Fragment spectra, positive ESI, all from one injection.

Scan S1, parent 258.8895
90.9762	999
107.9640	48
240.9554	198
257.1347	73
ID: Reads as inorganic or metal-containing ion. This scan alone may not settle the call. RT = 564 s

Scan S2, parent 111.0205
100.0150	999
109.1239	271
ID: Tentative composition C2H8O3P+. This scan alone may not settle the call. RT = 565 s

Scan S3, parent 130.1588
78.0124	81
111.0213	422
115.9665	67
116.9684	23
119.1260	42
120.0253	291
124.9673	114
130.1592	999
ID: Tentative composition C8H20N+. RT = 565 s

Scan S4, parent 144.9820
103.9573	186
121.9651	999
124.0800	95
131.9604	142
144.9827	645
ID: Reads as inorganic or metal-containing ion. RT = 565 s

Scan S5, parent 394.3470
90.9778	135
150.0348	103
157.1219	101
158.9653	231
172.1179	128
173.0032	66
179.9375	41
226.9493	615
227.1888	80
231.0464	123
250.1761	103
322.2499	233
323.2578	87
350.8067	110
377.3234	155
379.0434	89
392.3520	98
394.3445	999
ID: Composition C28H44N+; not identified further. This scan alone may not settle the call. RT = 569 s

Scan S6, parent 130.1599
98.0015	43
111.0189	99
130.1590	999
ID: Tentative composition C8H20N+. This scan alone may not settle the call. RT = 570 s

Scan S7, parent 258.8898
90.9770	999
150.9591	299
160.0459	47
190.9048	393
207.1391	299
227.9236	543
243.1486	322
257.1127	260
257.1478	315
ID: Reads as inorganic or metal-containing ion. This scan alone may not settle the call. RT = 571 s

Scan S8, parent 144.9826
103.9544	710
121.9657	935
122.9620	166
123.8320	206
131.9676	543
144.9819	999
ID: Reads as inorganic or metal-containing ion. RT = 573 s

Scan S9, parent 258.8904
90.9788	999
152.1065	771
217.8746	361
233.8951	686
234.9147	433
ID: Reads as inorganic or metal-containing ion. This scan alone may not settle the call. RT = 574 s

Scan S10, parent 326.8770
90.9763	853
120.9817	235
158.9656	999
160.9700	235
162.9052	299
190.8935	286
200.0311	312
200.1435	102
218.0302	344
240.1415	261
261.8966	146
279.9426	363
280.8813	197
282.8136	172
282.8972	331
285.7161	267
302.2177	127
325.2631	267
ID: Reads as inorganic or metal-containing ion. This scan alone may not settle the call. RT = 574 s

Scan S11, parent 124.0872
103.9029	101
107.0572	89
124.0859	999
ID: Composition C6H10N3+; not identified further. This scan alone may not settle the call. RT = 576 s

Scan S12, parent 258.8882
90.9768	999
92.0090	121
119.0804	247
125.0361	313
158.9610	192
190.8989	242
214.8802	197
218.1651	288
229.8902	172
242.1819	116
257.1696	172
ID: Reads as inorganic or metal-containing ion. This scan alone may not settle the call. RT = 577 s

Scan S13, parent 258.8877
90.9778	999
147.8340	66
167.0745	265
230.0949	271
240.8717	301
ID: Tentative composition C7H3Cl4O2+. This scan alone may not settle the call. Much of the strong signal is not assigned to this ion. RT = 580 s

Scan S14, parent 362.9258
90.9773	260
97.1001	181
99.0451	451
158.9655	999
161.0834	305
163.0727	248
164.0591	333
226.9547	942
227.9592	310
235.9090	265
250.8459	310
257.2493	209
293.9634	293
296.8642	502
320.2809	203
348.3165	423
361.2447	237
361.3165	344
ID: Reads as inorganic or metal-containing ion. This scan alone may not settle the call. RT = 581 s

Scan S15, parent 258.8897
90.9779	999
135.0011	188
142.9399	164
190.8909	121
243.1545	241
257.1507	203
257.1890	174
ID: Tentative composition C7H3Cl4O2+. This scan alone may not settle the call. Much of the strong signal is not assigned to this ion. RT = 583 s

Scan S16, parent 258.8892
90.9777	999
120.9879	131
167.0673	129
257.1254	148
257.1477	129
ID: Tentative composition C7H3Cl4O2+. This scan alone may not settle the call. Much of the strong signal is not assigned to this ion. RT = 584 s

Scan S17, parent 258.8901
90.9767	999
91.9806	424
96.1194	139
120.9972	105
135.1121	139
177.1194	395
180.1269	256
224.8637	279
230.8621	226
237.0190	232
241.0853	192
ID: Tentative composition C7H3Cl4O2+. This scan alone may not settle the call. Much of the strong signal is not assigned to this ion. RT = 586 s

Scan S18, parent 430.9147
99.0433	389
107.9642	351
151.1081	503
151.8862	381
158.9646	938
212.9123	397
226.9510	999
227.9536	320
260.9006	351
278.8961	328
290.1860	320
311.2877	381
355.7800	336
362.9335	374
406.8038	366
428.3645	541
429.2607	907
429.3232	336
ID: Reads as inorganic or metal-containing ion. This scan alone may not settle the call. RT = 586 s

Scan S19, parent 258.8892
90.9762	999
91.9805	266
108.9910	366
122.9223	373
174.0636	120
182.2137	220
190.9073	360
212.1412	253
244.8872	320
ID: Tentative composition C7H3Cl4O2+. This scan alone may not settle the call. Much of the strong signal is not assigned to this ion. RT = 587 s

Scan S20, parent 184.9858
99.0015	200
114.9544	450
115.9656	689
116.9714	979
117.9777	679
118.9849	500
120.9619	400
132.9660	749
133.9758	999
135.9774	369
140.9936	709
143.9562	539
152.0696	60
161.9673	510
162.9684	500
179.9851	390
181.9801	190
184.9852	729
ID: Reads as inorganic or metal-containing ion. RT = 589 s

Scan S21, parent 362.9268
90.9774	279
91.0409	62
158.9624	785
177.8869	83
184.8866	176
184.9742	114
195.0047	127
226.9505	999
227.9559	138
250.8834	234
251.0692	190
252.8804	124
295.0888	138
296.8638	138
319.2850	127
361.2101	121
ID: Reads as inorganic or metal-containing ion. RT = 591 s

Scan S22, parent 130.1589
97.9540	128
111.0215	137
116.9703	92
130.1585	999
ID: Tentative composition C8H20N+. RT = 591 s

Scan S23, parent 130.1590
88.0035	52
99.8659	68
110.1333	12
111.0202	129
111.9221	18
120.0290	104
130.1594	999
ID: Tentative composition C8H20N+. RT = 592 s

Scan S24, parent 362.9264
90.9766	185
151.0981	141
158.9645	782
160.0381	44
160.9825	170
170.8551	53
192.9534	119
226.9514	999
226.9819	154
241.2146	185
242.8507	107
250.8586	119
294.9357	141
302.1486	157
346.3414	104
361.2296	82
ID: Reads as inorganic or metal-containing ion. This scan alone may not settle the call. RT = 594 s

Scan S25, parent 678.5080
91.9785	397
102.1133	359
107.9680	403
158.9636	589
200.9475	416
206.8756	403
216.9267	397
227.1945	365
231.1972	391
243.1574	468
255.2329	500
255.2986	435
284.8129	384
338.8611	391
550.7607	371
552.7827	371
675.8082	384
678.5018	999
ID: Tentative composition C36H73NO8P+. Much of the strong signal is not assigned to this ion. RT = 594 s

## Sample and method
Sample origin: Homo sapiens
MS platform: maXis
Study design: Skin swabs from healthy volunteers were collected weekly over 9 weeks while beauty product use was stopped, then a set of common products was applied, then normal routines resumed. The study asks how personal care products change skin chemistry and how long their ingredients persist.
Treatment: personal products resumed
Time: week 9
Material: skin swab, Armpit
Clinical group: healthy
Method: C18 positive ESI, maXis Q-TOF
Data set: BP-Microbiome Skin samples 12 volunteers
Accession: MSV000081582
